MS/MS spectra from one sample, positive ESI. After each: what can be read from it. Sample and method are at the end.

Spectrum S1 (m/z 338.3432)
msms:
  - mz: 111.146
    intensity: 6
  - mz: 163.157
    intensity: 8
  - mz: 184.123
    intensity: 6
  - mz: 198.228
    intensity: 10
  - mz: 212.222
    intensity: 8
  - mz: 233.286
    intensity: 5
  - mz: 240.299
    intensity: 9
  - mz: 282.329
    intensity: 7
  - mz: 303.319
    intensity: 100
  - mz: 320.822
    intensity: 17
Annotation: Tentative composition C22H44NO+. A better scan would help confirm this. Much of the strong signal is not assigned to this ion. Elutes at 41.1 min. Collision energy 35.

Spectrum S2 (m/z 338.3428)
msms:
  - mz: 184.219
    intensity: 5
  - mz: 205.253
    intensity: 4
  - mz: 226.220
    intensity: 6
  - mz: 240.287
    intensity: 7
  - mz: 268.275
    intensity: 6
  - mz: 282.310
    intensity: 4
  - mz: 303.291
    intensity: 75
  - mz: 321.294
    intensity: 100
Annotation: Composition C22H44NO+; not identified further. A better scan would help confirm this. Much of the strong signal is not assigned to this ion. Elutes at 41.4 min. Collision energy 35.

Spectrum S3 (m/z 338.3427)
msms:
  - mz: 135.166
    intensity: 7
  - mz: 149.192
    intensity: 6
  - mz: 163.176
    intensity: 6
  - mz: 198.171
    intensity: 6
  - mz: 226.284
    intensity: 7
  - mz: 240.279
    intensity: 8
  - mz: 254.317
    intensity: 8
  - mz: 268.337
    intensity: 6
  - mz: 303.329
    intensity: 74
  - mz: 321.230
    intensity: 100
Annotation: Composition C22H44NO+; not identified further. A better scan would help confirm this. Much of the strong signal is not assigned to this ion. Elutes at 41.0 min. Collision energy 35.

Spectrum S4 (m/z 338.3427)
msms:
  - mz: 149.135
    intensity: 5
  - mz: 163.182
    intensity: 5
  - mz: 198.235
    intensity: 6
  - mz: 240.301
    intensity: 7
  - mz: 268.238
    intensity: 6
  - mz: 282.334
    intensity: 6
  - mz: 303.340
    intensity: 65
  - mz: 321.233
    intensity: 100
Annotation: Composition C22H44NO+; not identified further. A better scan would help confirm this. Much of the strong signal is not assigned to this ion. Elutes at 41.3 min. Collision energy 35.

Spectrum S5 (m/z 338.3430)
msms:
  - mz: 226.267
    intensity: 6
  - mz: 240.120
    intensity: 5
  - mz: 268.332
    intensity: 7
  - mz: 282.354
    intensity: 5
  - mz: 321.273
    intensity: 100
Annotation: Tentative composition C22H44NO+. A better scan would help confirm this. Much of the strong signal is not assigned to this ion. Elutes at 41.0 min. Collision energy 35.

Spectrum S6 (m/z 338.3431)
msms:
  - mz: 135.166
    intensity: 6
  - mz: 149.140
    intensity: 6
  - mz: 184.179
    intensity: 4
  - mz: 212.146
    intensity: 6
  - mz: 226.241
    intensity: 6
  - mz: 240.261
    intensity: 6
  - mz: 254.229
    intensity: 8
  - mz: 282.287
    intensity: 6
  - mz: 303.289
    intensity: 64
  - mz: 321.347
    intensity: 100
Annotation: Composition C22H44NO+; not identified further. A better scan would help confirm this. Much of the strong signal is not assigned to this ion. Elutes at 41.4 min. Collision energy 35.

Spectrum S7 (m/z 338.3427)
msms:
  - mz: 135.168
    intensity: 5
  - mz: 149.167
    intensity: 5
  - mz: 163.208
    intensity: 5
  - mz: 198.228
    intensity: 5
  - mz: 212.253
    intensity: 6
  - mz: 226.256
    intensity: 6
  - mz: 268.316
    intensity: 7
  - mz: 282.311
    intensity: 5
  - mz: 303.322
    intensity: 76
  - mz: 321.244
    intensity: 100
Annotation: Composition C22H44NO+; not identified further. A better scan would help confirm this. Much of the strong signal is not assigned to this ion. Elutes at 41.3 min. Collision energy 35.

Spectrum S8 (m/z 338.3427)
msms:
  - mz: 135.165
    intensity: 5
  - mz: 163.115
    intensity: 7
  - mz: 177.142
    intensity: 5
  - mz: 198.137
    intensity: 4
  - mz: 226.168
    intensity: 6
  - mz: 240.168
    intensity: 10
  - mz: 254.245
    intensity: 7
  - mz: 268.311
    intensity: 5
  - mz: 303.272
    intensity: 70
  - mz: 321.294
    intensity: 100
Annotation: Composition C22H44NO+; not identified further. A better scan would help confirm this. Much of the strong signal is not assigned to this ion. Elutes at 41.2 min. Collision energy 35.

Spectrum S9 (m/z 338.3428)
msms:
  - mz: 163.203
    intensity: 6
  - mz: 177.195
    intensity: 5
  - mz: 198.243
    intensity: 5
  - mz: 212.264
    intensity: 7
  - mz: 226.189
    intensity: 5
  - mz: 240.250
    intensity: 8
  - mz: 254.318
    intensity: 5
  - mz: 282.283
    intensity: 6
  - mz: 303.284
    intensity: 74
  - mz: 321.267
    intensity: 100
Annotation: Composition C22H44NO+; not identified further. A better scan would help confirm this. Much of the strong signal is not assigned to this ion. Elutes at 41.3 min. Collision energy 35.

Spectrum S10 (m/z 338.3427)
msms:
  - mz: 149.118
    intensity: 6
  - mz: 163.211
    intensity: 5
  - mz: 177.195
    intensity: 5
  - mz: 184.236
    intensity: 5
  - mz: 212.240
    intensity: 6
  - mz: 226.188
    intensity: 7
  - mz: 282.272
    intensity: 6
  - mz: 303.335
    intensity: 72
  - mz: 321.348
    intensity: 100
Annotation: Composition C22H44NO+; not identified further. A better scan would help confirm this. Much of the strong signal is not assigned to this ion. Elutes at 41.5 min. Collision energy 35.

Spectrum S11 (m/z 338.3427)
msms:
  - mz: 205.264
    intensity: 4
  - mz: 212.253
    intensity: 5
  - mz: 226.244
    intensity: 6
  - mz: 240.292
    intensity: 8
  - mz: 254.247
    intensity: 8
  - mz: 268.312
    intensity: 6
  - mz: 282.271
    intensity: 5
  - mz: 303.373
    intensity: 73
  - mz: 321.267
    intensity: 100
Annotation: Composition C22H44NO+; not identified further. A better scan would help confirm this. Much of the strong signal is not assigned to this ion. Elutes at 41.3 min. Collision energy 35.

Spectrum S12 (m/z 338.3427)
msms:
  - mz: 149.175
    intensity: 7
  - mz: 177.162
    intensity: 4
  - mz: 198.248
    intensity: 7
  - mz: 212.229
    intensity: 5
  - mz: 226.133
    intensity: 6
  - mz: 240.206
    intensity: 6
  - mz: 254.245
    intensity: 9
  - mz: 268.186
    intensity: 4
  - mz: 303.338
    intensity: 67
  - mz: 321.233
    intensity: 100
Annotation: Composition C22H44NO+; not identified further. A better scan would help confirm this. Much of the strong signal is not assigned to this ion. Elutes at 41.2 min. Collision energy 35.

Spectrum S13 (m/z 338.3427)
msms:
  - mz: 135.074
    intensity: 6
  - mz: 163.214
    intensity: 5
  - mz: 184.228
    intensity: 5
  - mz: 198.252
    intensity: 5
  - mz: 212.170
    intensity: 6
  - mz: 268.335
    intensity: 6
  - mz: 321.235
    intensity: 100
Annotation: Composition C22H44NO+; not identified further. A better scan would help confirm this. Much of the strong signal is not assigned to this ion. Elutes at 41.2 min. Collision energy 35.

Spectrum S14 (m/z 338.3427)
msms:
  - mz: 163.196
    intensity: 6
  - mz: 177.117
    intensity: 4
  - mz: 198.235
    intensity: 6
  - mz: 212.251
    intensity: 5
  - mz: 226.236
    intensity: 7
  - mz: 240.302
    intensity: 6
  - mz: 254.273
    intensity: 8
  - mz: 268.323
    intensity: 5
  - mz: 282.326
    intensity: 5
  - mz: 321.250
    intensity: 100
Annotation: Tentative composition C22H44NO+. A better scan would help confirm this. Much of the strong signal is not assigned to this ion. Elutes at 41.1 min. Collision energy 35.

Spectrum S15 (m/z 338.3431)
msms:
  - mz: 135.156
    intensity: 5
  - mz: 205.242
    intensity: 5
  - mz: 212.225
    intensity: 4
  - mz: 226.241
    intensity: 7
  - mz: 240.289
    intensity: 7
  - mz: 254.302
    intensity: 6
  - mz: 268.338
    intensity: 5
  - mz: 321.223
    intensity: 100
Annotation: Composition C22H44NO+; not identified further. A better scan would help confirm this. Much of the strong signal is not assigned to this ion. Elutes at 41.1 min. Collision energy 35.

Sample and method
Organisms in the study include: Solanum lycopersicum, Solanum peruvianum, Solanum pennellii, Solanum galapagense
Instrument: LTQ-FT (Thermo Fisher Scientific)
Sample: organism: Solanum pennellii; cultivar: LA0716; tissue: fruit
Study: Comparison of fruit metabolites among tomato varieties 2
